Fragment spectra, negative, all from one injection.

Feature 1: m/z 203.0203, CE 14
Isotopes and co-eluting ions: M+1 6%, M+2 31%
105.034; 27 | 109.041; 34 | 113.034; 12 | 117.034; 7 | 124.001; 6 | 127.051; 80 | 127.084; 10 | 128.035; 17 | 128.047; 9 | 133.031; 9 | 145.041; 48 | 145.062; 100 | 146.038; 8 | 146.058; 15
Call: Unknown. Retention 1.1 min.

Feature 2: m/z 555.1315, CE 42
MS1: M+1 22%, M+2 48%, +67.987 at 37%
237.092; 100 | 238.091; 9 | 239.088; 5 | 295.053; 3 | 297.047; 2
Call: Not annotated. Retention 1.0 min.

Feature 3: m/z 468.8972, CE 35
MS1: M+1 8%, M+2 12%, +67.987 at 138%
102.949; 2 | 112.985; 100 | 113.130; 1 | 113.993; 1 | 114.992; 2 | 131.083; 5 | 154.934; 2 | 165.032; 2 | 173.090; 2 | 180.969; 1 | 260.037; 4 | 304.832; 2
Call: Likely inorganic or metal-containing ion. Retention 0.9 min.

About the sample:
Source: Homo sapiens
MS platform: Agilent 6550 QTOF
Clinical group: unexplained infertility
Method: HILIC negative mode
Material: follicular fluid
Sample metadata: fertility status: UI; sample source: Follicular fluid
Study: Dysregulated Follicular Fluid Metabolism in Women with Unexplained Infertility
